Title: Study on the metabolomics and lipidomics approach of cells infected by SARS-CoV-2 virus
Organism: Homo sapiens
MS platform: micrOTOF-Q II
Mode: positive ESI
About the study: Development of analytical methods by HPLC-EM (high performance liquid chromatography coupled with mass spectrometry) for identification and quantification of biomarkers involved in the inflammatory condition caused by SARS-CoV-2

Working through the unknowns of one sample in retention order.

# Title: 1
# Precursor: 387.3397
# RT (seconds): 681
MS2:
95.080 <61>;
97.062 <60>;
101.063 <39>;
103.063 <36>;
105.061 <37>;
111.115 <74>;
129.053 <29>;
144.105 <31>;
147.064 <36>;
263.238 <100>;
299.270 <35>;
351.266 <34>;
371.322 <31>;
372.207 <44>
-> No confident formula. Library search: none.

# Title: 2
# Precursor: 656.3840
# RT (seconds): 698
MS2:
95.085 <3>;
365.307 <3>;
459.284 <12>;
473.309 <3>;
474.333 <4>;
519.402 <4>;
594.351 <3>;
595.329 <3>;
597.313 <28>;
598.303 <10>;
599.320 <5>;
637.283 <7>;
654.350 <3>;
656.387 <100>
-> Mass differences fit C3H9N to 597.313. Low-mass fragments fit 95.085 C7H11+. No confident formula. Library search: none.

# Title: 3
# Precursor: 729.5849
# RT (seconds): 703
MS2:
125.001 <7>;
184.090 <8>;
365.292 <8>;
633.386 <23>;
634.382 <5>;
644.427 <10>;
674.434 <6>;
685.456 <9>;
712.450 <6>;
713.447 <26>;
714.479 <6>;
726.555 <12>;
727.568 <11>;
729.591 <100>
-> Tentative composition C41H82N2O6P+.

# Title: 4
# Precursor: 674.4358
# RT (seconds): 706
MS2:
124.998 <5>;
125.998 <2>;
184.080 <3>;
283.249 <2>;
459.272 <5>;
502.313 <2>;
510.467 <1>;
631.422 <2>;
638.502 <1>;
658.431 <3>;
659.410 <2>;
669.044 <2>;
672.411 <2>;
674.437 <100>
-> Tentative composition C35H65NO9P+. A better scan would help confirm this.

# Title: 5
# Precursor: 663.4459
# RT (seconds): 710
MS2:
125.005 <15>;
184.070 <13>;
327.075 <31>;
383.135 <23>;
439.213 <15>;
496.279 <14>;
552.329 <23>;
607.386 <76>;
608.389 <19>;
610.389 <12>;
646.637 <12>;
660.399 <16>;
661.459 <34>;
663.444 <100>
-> Mass differences fit C4H8 to 607.386. No confident formula. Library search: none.

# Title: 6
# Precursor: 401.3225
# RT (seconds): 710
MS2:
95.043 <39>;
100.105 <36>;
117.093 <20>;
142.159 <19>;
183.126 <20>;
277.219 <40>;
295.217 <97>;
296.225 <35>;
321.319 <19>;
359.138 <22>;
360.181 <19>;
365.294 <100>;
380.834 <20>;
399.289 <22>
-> Low-mass fragments fit 142.159 C9H20N+. No confident formula. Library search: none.

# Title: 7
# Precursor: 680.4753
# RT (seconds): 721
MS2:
327.077 <14>;
328.086 <2>;
383.140 <32> (C22H24O4P+);
384.141 <9>;
439.201 <42> (C26H32O4P+);
440.206 <12>;
495.264 <28> (C30H40O4P+);
496.270 <9>;
551.320 <5>;
607.389 <21> (C38H56O4P+ loss of C4H11N);
608.394 <10>;
663.450 <100> (C42H64O4P+ loss of NH3);
664.453 <45>;
665.458 <9>
-> [M+NH4]+ of C42H63O4P, probably Tris(2,4-di-tert-butylphenyl)phosphate, CC(C)(C)c1ccc(OP(=O)(Oc2ccc(C(C)(C)C)cc2C(C)(C)C)Oc2ccc(C(C)(C)C)cc2C(C)(C)C)c(C(C)(C)C)c1.
Chance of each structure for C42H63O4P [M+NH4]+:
- Tris(2,4-di-tert-butylphenyl)phosphate, CC(C)(C)c1ccc(OP(=O)(Oc2ccc(C(C)(C)C)cc2C(C)(C)C)Oc2ccc(C(C)(C)C)cc2C(C)(C)C)c(C(C)(C)C)c1 83%
- other 17%

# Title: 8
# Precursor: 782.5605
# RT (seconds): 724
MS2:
184.066 <16>;
335.244 <8> (C20H33NO3+•);
393.278 <19> (C27H37O2+);
393.394 <19>;
442.045 <13>;
688.526 <13> (C38H75NO7P+ loss of C6H6O);
738.957 <5>;
778.733 <11>;
782.564 <100> (precursor)
-> Tentative composition C44H81NO8P+.

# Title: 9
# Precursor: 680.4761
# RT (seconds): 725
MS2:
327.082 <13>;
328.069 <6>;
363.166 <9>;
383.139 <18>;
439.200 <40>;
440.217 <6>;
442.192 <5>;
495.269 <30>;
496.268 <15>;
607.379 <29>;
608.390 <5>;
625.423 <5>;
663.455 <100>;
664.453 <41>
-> Tentative composition C42H67NO4P+. A better scan would help confirm this.

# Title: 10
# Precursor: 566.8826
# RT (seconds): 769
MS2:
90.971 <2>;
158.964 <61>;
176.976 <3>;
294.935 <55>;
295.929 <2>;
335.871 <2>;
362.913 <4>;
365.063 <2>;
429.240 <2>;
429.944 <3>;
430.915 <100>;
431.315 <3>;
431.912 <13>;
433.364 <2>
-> Likely inorganic or metal-containing ion.

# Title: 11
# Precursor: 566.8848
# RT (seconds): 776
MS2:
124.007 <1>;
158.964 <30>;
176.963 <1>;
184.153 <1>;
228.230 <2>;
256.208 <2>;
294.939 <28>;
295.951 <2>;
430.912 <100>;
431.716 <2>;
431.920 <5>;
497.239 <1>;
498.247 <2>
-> Likely inorganic or metal-containing ion.

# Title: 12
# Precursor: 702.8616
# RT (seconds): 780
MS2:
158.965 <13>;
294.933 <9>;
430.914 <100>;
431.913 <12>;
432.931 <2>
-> Likely salt cluster ion: C10H10O20Na11+.

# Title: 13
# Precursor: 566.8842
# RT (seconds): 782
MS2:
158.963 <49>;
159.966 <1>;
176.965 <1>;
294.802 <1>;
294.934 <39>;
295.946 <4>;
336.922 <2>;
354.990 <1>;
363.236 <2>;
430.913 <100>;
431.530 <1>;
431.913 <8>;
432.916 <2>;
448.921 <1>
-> Likely inorganic or metal-containing ion.

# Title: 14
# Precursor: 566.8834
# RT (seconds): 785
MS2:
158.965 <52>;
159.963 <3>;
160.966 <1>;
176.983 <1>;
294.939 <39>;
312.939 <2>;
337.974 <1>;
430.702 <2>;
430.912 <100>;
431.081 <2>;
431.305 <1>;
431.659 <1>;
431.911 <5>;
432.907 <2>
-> Likely inorganic or metal-containing ion.

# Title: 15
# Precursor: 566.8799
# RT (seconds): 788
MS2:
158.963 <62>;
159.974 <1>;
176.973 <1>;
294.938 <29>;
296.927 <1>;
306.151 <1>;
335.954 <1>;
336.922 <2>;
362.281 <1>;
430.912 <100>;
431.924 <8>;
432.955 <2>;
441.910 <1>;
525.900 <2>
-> Likely inorganic or metal-containing ion.

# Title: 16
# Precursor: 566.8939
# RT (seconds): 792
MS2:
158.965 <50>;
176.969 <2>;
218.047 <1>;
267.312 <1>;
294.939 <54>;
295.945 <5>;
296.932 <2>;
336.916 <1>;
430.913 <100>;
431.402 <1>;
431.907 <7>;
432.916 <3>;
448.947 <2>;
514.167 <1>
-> Likely inorganic or metal-containing ion.

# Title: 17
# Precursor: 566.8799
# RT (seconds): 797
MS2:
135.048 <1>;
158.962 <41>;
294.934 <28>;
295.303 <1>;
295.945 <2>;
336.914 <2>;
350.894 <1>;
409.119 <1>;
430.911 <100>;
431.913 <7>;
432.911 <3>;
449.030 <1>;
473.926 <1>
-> Likely inorganic or metal-containing ion.

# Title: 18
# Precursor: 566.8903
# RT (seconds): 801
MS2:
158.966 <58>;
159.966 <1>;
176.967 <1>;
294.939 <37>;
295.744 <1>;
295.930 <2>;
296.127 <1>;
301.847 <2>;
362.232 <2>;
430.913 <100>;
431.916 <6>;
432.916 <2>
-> Likely inorganic or metal-containing ion.

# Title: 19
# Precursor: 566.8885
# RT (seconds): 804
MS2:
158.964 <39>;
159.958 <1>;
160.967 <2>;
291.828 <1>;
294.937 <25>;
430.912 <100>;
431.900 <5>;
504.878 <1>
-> Likely inorganic or metal-containing ion.

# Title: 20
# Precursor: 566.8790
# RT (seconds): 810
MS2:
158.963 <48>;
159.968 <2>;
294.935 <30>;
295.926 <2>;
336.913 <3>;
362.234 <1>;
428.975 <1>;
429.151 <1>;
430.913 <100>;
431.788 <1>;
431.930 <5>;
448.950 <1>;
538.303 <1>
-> Likely inorganic or metal-containing ion.

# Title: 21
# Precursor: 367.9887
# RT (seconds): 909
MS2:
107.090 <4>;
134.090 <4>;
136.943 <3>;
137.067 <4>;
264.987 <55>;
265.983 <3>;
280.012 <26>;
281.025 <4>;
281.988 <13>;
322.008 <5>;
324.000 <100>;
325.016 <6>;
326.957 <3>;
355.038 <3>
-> Likely iron adduct ion: FeC9H14NO11+. A better scan would help confirm this.

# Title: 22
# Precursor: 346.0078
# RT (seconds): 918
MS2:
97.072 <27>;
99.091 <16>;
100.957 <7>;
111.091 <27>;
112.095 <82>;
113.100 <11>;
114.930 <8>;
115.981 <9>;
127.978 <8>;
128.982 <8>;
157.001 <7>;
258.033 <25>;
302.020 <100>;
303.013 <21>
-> Mass differences fit CO2 to 302.020. Low-mass fragments fit 111.091 C6H11N2+, 99.091 C5H11N2+. No confident formula. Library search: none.
